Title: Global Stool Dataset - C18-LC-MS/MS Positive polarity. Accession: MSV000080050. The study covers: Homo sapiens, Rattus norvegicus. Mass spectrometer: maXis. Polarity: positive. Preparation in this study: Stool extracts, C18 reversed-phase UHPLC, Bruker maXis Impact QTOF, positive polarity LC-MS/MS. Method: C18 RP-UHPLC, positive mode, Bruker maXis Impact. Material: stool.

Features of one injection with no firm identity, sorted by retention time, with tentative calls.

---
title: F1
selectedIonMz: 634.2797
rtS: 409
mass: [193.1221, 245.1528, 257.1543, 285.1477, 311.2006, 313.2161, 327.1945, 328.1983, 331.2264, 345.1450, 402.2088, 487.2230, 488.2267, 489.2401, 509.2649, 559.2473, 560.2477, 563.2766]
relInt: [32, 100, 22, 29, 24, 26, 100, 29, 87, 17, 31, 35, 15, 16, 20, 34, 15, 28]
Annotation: Precursor loses C2H5NO2 to 559.2473.

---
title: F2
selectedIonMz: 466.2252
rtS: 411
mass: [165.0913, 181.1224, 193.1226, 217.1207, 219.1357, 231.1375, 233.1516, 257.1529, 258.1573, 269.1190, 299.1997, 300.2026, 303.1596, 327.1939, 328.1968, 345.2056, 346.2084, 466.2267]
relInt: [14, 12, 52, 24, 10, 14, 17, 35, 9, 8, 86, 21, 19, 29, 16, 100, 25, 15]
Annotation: Ion formula probably C24H36NO6S+. Confidence 0.84.
Peak formulas, by exact mass: m/z 466.2267 C24H36NO6S+ precursor; m/z 345.2056 C21H29O4+; m/z 327.1939 C21H27O3+; m/z 299.1997 C20H27O2+; m/z 269.1190 C14H21O3S+; m/z 257.1529 C17H21O2+; m/z 233.1516 C15H21O2+; m/z 231.1375 C15H19O2+; m/z 217.1207 C14H17O2+; m/z 193.1226 C12H17O2+; m/z 181.1224 C11H17O2+; m/z 165.0913 C10H13O2+

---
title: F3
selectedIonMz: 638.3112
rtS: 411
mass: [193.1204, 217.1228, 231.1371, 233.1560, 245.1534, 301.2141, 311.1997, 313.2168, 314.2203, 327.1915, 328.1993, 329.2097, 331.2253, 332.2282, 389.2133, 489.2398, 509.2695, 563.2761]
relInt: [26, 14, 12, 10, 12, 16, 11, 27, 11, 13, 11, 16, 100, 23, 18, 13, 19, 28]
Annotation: Precursor loses C2H5NO2 to 563.2761, C5H7NO3 to 509.2695.

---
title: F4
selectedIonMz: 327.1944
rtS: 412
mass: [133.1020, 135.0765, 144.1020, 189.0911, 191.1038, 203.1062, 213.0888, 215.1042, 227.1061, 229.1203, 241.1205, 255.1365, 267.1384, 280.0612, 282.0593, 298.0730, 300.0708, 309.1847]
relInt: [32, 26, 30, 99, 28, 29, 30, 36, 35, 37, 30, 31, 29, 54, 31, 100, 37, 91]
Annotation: Ion formula probably C21H27O3+. Much of the strong signal is not assigned to this ion.

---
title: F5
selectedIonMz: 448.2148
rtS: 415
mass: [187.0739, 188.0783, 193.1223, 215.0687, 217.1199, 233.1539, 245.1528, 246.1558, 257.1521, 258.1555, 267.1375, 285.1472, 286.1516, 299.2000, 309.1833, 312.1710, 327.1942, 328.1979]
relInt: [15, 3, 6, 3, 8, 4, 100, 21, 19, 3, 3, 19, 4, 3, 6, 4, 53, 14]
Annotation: Ion formula probably C24H34NO5S+. Confidence 0.54.
Peak formulas, by exact mass: m/z 327.1942 C21H27O3+; m/z 309.1833 C21H25O2+; m/z 285.1472 C18H21O3+; m/z 257.1521 C17H21O2+; m/z 245.1528 C16H21O2+; m/z 233.1539 C15H21O2+; m/z 193.1223 C12H17O2+; m/z 187.0739 C12H11O2+

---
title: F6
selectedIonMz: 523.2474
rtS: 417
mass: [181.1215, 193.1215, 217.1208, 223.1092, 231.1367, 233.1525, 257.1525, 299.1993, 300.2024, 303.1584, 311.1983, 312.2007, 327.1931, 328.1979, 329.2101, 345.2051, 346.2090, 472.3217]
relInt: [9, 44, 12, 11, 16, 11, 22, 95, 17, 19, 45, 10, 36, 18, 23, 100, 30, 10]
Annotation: Formula candidates: C26H39N2O7S+, score 0.33.

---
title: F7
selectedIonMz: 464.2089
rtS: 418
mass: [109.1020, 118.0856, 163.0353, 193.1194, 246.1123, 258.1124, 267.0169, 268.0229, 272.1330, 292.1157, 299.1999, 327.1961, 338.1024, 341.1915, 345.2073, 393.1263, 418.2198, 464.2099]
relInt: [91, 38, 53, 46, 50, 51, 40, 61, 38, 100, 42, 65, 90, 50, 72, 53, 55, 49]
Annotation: Fragments with one fitting formula: 118.0856 C5H12NO2+.

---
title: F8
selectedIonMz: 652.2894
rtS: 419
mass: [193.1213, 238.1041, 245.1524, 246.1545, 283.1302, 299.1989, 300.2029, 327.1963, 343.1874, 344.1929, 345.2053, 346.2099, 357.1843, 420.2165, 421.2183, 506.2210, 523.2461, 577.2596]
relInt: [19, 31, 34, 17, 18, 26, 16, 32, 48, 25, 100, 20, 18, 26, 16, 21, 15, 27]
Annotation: Ion C31H46N3O10S+, likely [M+H]+ of C31H45N3O10S; structure open. A better scan would help confirm this. Confidence 0.90.
Chance of each structure for C31H45N3O10S [M+H]+: CCCCCc1cc(O)c2c(c1)OC(C)(C)C1CCC(C(=O)O)C(SCC(NC(=O)CCC(N)C(=O)O)C(=O)NCC(=O)O)C21 (in silico) (0.06); CCCCCc1cc(O)c2c(c1)OC(C)(C)C1CC(SCC(NC(=O)CCC(N)C(=O)O)C(=O)NCC(=O)O)C(C(=O)O)CC21 (in silico) (0.04); none of these (0.90)
Peak formulas, by exact mass: m/z 577.2596 C28H39N3O10+•; m/z 523.2461 C26H39N2O7S+; m/z 506.2210 C26H36NO7S+; m/z 345.2053 C21H29O4+; m/z 344.1929 C16H28N2O6+•; m/z 299.1989 C20H27O2+; m/z 245.1524 C16H21O2+; m/z 193.1213 C12H17O2+

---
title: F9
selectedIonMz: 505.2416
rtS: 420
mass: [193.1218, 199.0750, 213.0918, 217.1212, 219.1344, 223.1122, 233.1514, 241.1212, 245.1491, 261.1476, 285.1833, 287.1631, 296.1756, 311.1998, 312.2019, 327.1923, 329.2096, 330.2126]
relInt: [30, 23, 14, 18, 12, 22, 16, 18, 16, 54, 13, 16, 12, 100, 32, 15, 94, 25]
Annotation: Ion formula probably C27H37O9+. Confidence 0.53.
Peak formulas, by exact mass: m/z 329.2096 C21H29O3+; m/z 327.1923 C21H27O3+; m/z 311.1998 C21H27O2+; m/z 296.1756 C20H24O2+•; m/z 287.1631 C18H23O3+; m/z 285.1833 C19H25O2+; m/z 261.1476 C16H21O3+; m/z 241.1212 C16H17O2+; m/z 233.1514 C15H21O2+; m/z 223.1122 C16H15O+; m/z 217.1212 C14H17O2+; m/z 199.0750 C13H11O2+; m/z 193.1218 C12H17O2+

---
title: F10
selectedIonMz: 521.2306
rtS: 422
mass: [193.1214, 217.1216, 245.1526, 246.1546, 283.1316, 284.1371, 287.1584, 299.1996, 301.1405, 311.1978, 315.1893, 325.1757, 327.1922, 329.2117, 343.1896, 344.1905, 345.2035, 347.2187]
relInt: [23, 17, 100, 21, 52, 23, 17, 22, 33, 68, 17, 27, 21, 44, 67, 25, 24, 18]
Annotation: Formula candidates: C26H37N2O7S+, score 0.09.

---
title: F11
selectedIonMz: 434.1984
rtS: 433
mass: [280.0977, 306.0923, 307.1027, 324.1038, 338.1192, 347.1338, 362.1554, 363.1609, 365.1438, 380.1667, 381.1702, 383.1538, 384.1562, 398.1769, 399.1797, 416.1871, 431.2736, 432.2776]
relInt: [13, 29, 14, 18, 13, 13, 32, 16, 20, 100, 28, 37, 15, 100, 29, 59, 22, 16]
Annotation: Precursor loses H2O to 416.1871, 2 H2O to 398.1769, 3 H2O to 380.1667. Formula candidates: C17H33NNaO10+, score 0.61. If right, neutral C17H33NO10, [M+Na]+. Under C17H33NNaO10+: fragment formulas: 416.1871 C17H31NNaO9+, 365.1438 C15H25O10+, 363.1609 C14H28NaO9+, 347.1338 C15H23O9+, 307.1027 C12H19O9+, 280.0977 C8H19NNaO8+.

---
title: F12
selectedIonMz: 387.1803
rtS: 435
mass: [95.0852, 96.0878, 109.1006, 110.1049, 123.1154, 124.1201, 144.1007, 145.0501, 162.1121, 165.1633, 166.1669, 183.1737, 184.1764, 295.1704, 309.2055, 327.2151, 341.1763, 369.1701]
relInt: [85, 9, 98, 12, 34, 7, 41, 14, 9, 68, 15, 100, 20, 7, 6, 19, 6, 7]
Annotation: Ion formula probably C22H27O6+. Confidence 0.67.
Peak formulas, by exact mass: m/z 369.1701 C22H25O5+ (H2O lost); m/z 165.1633 C12H21+; m/z 145.0501 C6H9O4+; m/z 109.1006 C8H13+; m/z 95.0852 C7H11+

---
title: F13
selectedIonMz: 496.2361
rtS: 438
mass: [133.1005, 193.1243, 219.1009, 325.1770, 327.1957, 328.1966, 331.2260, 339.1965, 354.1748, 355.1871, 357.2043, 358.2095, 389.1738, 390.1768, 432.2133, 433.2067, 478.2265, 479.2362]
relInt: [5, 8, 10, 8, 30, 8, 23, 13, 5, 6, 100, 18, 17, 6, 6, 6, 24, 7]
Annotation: Ion C25H38NO7S+, likely [M+H]+ of C25H37NO7S; structure open. Confidence 0.87.
Peak formulas, by exact mass: m/z 478.2265 C25H36NO6S+ (H2O lost); m/z 357.2043 C22H29O4+; m/z 355.1871 C22H27O4+; m/z 331.2260 C21H31O3+; m/z 325.1770 C21H25O3+; m/z 219.1009 C13H15O3+; m/z 193.1243 C9H21O2S+; m/z 133.1005 C10H13+

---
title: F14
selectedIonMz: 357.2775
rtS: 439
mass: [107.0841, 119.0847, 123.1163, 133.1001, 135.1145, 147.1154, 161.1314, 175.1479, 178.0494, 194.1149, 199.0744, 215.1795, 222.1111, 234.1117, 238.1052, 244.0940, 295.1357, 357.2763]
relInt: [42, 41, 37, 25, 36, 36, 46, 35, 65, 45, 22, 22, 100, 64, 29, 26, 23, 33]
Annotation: Ion formula probably C24H37O2+. Much of the strong signal is not assigned to this ion.

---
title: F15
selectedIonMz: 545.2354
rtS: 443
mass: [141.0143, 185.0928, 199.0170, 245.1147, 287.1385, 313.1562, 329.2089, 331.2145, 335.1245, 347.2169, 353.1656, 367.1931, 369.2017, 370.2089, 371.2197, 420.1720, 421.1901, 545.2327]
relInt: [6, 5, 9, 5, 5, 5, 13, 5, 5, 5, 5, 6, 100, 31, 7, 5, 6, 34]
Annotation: Ion formula probably C27H38NaO10+. Confidence 0.87.
Peak formulas, by exact mass: m/z 545.2327 C27H38NaO10+ precursor; m/z 370.2089 C21H31NaO4+•; m/z 369.2017 C21H30NaO4+; m/z 367.1931 C16H31O9+; m/z 347.2169 C19H32NaO4+; m/z 335.1245 C19H20NaO4+; m/z 287.1385 C19H20NaO+; m/z 245.1147 C13H18NaO3+; m/z 185.0928 C11H14NaO+
